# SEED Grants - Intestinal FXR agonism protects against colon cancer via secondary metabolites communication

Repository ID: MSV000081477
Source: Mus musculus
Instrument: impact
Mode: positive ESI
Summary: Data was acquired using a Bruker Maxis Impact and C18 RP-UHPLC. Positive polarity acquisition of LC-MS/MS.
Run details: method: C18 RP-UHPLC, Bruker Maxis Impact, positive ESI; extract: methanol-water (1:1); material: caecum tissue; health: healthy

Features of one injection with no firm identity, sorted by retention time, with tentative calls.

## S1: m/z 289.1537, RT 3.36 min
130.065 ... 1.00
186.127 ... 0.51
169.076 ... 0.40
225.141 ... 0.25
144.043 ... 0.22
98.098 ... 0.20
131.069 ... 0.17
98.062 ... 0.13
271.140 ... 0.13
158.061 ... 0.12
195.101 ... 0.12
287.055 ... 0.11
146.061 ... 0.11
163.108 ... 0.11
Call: Ion C16H21N2O3+, likely [M+H]+ of C16H20N2O3; structure open. A better scan would help confirm this. (p = 0.84).
Peak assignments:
130.065 C9H8N+
146.061 C9H8NO+
163.108 C6H15N2O3+
169.076 C11H9N2+
186.127 C13H16N+
Candidates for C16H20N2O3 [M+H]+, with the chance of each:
0.13 2-[(2-indol-1-ylacetyl)amino]-4-methylpentanoic acid, CC(C)CC(NC(=O)Cn1ccc2ccccc21)C(=O)O
0.04 Indole-3-acetyl-L-leucine, CC(C)CC(NC(=O)Cc1c[nH]c2ccccc12)C(=O)O
0.03 2-(3-indol-1-ylpropanoylamino)-3-methylbutanoic acid, CC(C)C(NC(=O)CCn1ccc2ccccc21)C(=O)O
0.03 N-(2-methylbutanoyl)-tryptophan, CCC(C)C(=O)NC(Cc1c[nH]c2ccccc12)C(=O)O
0.77 not listed

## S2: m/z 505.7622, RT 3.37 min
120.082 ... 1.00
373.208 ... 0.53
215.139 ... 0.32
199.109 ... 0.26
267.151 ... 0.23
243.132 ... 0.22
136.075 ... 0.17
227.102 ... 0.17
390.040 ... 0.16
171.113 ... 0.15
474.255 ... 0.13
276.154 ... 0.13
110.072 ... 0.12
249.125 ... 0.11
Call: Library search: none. Formula: undetermined. Small ions: 171.113 C8H15N2O2+, 110.072 C5H8N3+.

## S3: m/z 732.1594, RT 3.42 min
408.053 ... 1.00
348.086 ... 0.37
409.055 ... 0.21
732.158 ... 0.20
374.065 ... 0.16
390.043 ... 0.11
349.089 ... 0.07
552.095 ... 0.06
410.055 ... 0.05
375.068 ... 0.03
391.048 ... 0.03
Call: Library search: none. Tentative formulas, best first: C36H31ClN3O12+, score 0.11. Precursor loses C12H20O10 to 408.053.

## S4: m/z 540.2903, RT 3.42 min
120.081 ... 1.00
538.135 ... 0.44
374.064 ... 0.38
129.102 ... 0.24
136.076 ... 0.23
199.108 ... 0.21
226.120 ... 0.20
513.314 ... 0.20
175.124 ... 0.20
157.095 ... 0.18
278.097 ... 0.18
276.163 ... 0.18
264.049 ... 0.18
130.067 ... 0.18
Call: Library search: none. Formula: undetermined. Small ions: 136.076 C8H10NO+, 129.102 C6H13N2O+, 120.081 C8H10N+. Commonly read as 136.076 (tyrosine immonium), 120.081 (phenylalanine immonium), though other structures fit.

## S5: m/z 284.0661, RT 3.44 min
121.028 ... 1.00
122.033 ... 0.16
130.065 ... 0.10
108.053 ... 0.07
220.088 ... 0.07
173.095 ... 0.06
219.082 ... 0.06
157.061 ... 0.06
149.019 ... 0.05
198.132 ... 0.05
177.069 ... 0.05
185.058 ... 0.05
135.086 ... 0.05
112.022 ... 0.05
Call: Best ion formula, uncertain: C14H10N3O4+. (p = 0.52).
Peak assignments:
121.028 C7H5O2+

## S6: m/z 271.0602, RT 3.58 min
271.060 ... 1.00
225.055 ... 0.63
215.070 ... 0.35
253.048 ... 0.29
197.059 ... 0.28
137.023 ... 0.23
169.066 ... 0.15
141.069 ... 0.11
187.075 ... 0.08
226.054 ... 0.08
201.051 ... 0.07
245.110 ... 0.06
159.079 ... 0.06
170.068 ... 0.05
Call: The ion is C15H11O5+. A better scan would help confirm this. (p = 0.98).
Peak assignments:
137.023 C7H5O3+
187.075 C12H11O2+
197.059 C13H9O2+
215.070 C13H11O3+
225.055 C14H9O3+
271.060 precursor

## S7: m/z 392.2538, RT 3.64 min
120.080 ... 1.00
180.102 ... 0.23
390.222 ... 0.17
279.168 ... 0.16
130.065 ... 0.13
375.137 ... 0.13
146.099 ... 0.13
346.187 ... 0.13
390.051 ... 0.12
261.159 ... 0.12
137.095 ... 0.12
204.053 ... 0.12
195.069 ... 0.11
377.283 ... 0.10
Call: Best ion formula, uncertain: C21H34N3O4+. A better scan would help confirm this. (p = 0.84).
Peak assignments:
120.080 C8H10N+
130.065 C9H8N+
137.095 C9H13O+
180.102 C10H14NO2+
195.069 C13H9NO+•
204.053 C10H8N2O3+•
Candidates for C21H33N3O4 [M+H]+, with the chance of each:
0.05 Ile-Phe-Leu, CCC(C)C(N)C(=O)NC(Cc1ccccc1)C(=O)NC(CC(C)C)C(=O)O
0.04 Ile-Phe-Ile, CCC(C)C(N)C(=O)NC(Cc1ccccc1)C(=O)NC(C(=O)O)C(C)CC
0.04 Leu-Leu-Phe, CC(C)CC(N)C(=O)NC(CC(C)C)C(=O)NC(Cc1ccccc1)C(=O)O
0.04 Leu-Phe-Leu, CC(C)CC(N)C(=O)NC(Cc1ccccc1)C(=O)NC(CC(C)C)C(=O)O
0.03 Leu-Ile-Phe, CCC(C)C(NC(=O)C(N)CC(C)C)C(=O)NC(Cc1ccccc1)C(=O)O
0.80 not listed

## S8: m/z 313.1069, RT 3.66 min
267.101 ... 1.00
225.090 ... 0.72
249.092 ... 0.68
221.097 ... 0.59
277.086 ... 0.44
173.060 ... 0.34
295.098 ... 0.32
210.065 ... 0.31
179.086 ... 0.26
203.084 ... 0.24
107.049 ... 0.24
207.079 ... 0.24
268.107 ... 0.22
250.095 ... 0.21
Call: Ion C18H17O5+, likely [M+H]+ of C18H16O5; structure open. (p = 0.89).
Peak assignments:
107.049 C7H7O+
173.060 C11H9O2+
179.086 C14H11+
221.097 C16H13O+
249.092 C17H13O2+
267.101 C17H15O3+
277.086 C18H13O3+

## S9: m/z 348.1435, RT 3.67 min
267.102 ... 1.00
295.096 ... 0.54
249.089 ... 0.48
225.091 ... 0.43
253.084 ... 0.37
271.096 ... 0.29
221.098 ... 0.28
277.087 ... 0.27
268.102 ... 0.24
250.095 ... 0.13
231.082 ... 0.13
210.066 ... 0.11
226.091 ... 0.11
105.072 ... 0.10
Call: The ion is C18H22NO6+. A better scan would help confirm this. (p = 0.90).
Peak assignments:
225.091 C15H13O2+
267.102 C17H15O3+
271.096 C16H15O4+
277.087 C18H13O3+
295.096 C18H15O4+

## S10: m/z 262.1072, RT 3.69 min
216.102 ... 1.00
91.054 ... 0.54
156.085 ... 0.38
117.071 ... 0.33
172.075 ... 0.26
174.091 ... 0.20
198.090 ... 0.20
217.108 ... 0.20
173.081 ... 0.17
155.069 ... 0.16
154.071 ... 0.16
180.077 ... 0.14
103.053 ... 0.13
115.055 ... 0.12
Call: The ion is C14H16NO4+. A better scan would help confirm this. (p = 0.91).
Peak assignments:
91.054 C7H7+
115.055 C9H7+
172.075 C11H10NO+
173.081 C8H13O4+
174.091 C11H12NO+
180.077 C10H12O3+•
216.102 C13H14NO2+

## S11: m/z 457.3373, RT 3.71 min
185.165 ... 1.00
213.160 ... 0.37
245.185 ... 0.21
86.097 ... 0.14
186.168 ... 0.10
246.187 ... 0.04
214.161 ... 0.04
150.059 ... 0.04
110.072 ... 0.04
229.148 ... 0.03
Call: Best ion formula, uncertain: C23H45N4O5+. A better scan would help confirm this. (p = 0.71).
Peak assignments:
86.097 C5H12N+
185.165 C10H21N2O+
213.160 C11H21N2O2+

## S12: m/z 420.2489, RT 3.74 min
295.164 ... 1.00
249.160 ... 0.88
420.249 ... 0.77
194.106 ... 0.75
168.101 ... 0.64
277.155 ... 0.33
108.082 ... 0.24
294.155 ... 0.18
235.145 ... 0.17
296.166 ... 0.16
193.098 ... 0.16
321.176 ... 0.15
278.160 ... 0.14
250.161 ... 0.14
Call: Best ion formula, uncertain: C22H34N3O5+. (p = 0.75).
Peak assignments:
168.101 C9H14NO2+
193.098 C10H13N2O2+
194.106 C10H14N2O2+•
249.160 C14H21N2O2+
277.155 C15H21N2O3+
420.249 precursor

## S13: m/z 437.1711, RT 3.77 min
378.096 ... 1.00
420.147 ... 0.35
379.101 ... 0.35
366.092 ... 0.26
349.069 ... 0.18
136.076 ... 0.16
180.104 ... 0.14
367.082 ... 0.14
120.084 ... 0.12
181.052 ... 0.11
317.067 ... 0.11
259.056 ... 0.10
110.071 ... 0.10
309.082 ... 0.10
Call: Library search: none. Formula: undetermined. Small ions: 136.076 C8H10NO+. Commonly read as 136.076 (tyrosine immonium), though other structures fit.

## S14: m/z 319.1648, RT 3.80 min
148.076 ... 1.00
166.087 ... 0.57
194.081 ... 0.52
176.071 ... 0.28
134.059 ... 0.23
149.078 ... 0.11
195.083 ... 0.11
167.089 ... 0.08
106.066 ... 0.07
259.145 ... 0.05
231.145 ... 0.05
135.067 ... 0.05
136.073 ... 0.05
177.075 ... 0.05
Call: Ion C17H23N2O4+, likely [M+H]+ of C17H22N2O4; structure open. (p = 0.87).
Peak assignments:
134.059 C8H8NO+
148.076 C9H10NO+
166.087 C9H12NO2+
176.071 C10H10NO2+
194.081 C10H12NO3+
259.145 C15H19N2O2+

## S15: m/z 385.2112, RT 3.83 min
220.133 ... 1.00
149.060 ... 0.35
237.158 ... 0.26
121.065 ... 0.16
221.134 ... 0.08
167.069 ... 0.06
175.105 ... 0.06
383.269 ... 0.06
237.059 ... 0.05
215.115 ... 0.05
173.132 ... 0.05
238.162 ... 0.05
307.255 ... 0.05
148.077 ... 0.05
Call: The ion is C22H29N2O4+. A better scan would help confirm this. (p = 0.92).
Peak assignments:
121.065 C8H9O+
148.077 C9H10NO+
149.060 C9H9O2+
173.132 C13H17+
220.133 C13H18NO2+

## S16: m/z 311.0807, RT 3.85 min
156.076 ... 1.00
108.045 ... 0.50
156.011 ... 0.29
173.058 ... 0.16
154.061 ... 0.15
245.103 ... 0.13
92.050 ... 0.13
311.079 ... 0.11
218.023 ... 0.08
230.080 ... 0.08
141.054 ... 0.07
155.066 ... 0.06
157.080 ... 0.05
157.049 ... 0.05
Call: [M+H]+ of C12H14N4O4S, probably Sulfadimethoxine, COc1cc(NS(=O)(=O)c2ccc(N)cc2)nc(OC)n1. Likely class: Benzene and substituted derivatives. (p = 0.78).
Peak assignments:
92.050 C6H6N+ (piece *c1ccc(N)cc1)
108.045 C6H6NO+
154.061 C6H8N3O2+ (piece *Nc1cc(OC)nc(OC)n1)
156.011 C6H6NO2S+ (piece *S(=O)(=O)c1ccc(N)cc1)
156.076 C6H10N3O2+ (piece *Nc1cc(OC)nc(OC)n1)
157.049 C7H9O4+
173.058 C9H7N3O+•
218.023 C6H8N3O4S+ (piece *S(=O)(=O)Nc1cc(OC)nc(OC)n1)
245.103 C12H13N4O2+
311.079 precursor
Candidates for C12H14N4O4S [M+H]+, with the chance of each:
0.78 Sulfadimethoxine, COc1cc(NS(=O)(=O)c2ccc(N)cc2)nc(OC)n1
0.09 sulphamoprine, COc1cc(OC)nc(NS(=O)(=O)c2ccc(N)cc2)n1
0.05 Sulfadoxine, COc1ncnc(NS(=O)(=O)c2ccc(N)cc2)c1OC
0.08 not listed

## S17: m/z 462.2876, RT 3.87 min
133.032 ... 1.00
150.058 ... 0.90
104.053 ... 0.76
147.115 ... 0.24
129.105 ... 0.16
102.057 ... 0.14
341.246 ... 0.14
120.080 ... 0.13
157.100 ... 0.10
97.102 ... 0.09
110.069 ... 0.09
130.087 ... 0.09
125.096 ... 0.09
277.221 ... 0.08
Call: Best ion formula, uncertain: C23H44NO6S+. A better scan would help confirm this. (p = 0.78).
Peak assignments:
97.102 C7H13+
104.053 C4H10NS+
120.080 C8H10N+
125.096 C8H13O+
133.032 C5H9O2S+
150.058 C5H12NO2S+
157.100 C12H13+

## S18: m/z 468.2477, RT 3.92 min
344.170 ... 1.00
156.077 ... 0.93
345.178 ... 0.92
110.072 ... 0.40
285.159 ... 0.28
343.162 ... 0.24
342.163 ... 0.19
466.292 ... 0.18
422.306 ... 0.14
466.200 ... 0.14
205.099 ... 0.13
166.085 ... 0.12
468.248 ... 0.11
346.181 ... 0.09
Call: Best ion formula, uncertain: C26H34N3O5+. Possibly formed in the source.

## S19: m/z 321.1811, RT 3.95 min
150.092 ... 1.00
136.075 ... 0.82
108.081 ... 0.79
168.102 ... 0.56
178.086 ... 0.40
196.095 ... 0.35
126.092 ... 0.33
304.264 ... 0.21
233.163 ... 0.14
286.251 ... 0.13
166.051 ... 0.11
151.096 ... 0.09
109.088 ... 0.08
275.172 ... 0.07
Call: Ion C17H25N2O4+, likely [M+H]+ of C17H24N2O4; structure open. (p = 0.87).
Peak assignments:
108.081 C7H10N+
126.092 C7H12NO+
136.075 C8H10NO+
150.092 C9H12NO+
166.051 C8H8NO3+
168.102 C9H14NO2+
178.086 C10H12NO2+

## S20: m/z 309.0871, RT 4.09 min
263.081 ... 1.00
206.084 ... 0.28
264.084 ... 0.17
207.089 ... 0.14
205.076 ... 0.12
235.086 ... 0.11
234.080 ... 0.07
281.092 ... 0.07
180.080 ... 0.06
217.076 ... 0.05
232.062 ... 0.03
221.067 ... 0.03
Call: [M+H]+ of C17H12N2O4, probably Flazin, O=C(O)c1cc2c([nH]c3ccccc32)c(-c2ccc(CO)o2)n1. (p = 0.81).
Peak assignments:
205.076 C14H9N2+
206.084 C14H10N2+•
217.076 C15H9N2+
235.086 C15H11N2O+
263.081 C16H11N2O2+
281.092 C16H13N2O3+
Candidates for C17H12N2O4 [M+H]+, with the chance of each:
0.81 Flazin, O=C(O)c1cc2c([nH]c3ccccc32)c(-c2ccc(CO)o2)n1
0.19 not listed

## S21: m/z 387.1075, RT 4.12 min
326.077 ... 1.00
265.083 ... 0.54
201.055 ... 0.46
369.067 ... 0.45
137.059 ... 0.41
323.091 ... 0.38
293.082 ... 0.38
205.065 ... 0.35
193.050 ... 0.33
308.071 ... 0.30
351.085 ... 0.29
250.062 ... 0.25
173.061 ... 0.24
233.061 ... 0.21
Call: Best ion formula, uncertain: C20H19O8+. A better scan would help confirm this.

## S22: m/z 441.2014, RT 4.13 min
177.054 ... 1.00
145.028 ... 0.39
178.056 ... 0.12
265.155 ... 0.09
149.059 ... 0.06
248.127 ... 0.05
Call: [M+H]+ of C24H28N2O6, probably Diferuloyl putrescine, COc1cc(C=CC(=O)NCCCCNC(=O)C=Cc2ccc(O)c(OC)c2)ccc1O. A better scan would help confirm this. (p = 0.78).
Peak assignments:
145.028 C9H5O2+
149.059 C9H9O2+ (piece *C=Cc1ccc(O)c(OC)c1)
177.054 C10H9O3+ feruloyl acylium
265.155 C14H21N2O3+ (piece *NCCCCNC(=O)C=Cc1ccc(O)c(OC)c1)
Candidates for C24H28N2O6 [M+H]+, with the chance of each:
0.78 Diferuloyl putrescine, COc1cc(C=CC(=O)NCCCCNC(=O)C=Cc2ccc(O)c(OC)c2)ccc1O
0.22 not listed

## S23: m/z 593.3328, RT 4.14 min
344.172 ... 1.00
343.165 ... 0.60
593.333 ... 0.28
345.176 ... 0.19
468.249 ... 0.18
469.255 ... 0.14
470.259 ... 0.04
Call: Ion C33H45N4O6+, likely [M+H]+ of C33H44N4O6; structure open. Likely class: Tetrapyrroles and derivatives. (p = 0.74).
Peak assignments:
343.165 C19H23N2O4+
344.172 C19H24N2O4+•
468.249 C26H34N3O5+
593.333 precursor
Candidates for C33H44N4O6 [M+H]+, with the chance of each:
0.16 CCC1=C(C)C(Cc2[nH]c(C=C3N=C(CC4NC(=O)C(C)C4CC)C(C)=C3CCC(=O)O)c(CCC(=O)O)c2C)NC1=O (in silico)
0.84 not listed

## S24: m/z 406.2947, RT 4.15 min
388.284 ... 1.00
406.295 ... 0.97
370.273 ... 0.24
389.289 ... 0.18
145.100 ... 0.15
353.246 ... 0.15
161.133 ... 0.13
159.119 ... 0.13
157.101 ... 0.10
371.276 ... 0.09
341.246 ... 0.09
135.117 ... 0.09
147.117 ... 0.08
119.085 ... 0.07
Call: The ion is C24H40NO4+. A better scan would help confirm this. (p = 0.92).
Peak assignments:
119.085 C9H11+
135.117 C10H15+
147.117 C11H15+
157.101 C12H13+
161.133 C12H17+
388.284 C24H38NO3+
406.295 precursor
Candidates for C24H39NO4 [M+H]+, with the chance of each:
0.06 CC(CCC(=O)O)C1CCC2C3C(=NO)CC4CC(O)CCC4(C)C3CCC12C
0.03 CC(CCC(=O)O)C1CCC2C3CCC4CC(O)CCC4(C)C3CC(=O)NC12C
0.03 CC(CCC(=O)O)C1CCC2C3NC(=O)CC4CC(O)CCC4(C)C3CCC12C
0.88 not listed

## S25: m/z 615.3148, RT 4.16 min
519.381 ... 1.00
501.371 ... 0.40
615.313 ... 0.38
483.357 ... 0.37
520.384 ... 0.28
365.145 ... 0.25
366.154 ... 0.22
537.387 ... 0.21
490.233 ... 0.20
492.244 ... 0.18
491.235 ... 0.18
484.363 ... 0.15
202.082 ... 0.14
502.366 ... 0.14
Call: The ion is C33H44N4NaO6+. This ion alone may not settle the call. Some main peaks are unassigned, so the spectrum may be mixed.

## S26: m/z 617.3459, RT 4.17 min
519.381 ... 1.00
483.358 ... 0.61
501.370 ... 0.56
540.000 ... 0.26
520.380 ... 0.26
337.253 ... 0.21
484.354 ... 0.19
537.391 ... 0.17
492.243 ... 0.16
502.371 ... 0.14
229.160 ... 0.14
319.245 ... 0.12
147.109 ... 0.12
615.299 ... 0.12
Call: Ion C30H53N2O9S+, likely [M+H]+ of C30H52N2O9S; structure open.

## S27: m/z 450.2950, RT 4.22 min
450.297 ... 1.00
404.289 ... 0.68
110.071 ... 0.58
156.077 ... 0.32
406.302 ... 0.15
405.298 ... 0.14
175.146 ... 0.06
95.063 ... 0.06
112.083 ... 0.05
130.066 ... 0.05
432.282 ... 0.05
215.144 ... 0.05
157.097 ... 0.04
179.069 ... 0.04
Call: Ion C24H40N3O5+, likely [M+H]+ of C24H39N3O5; structure open. A better scan would help confirm this. (p = 0.72).
Peak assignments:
110.071 C5H8N3+
130.066 C9H8N+
156.077 C6H10N3O2+
157.097 C7H13N2O2+
179.069 C10H11O3+
405.298 C23H39N3O3+•
450.297 precursor

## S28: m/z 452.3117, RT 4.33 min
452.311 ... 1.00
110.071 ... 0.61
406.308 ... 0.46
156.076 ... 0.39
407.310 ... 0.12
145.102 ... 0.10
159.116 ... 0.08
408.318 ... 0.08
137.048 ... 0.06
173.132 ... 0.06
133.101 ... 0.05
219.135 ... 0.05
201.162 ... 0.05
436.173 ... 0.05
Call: Ion C24H42N3O5+, likely [M+H]+ of C24H41N3O5; structure open. (p = 0.80).
Peak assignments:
110.071 C5H8N3+
133.101 C10H13+
137.048 C7H7NO2+•
145.102 C11H13+
156.076 C6H10N3O2+
159.116 C12H15+
173.132 C13H17+
219.135 C9H19N2O4+
406.308 C23H40N3O3+
452.311 precursor
Candidates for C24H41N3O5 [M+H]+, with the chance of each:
0.12 O=C(O)CCCCCCCCCCCCCCCCC(=O)NC(Cc1cnc[nH]1)C(=O)O (in silico)
0.88 not listed

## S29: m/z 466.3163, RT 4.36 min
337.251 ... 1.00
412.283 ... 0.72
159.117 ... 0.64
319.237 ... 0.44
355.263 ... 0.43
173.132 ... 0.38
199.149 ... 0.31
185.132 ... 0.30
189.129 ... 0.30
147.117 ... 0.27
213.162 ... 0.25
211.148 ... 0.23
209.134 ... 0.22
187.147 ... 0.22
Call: The ion is C26H44NO6+. Likely class: Steroids and steroid derivatives. (p = 1.00).
Peak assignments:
147.117 C11H15+
159.117 C12H15+
173.132 C13H17+
185.132 C14H17+
199.149 C15H19+
211.148 C16H19+
355.263 C24H35O2+
412.283 C23H40O6+•
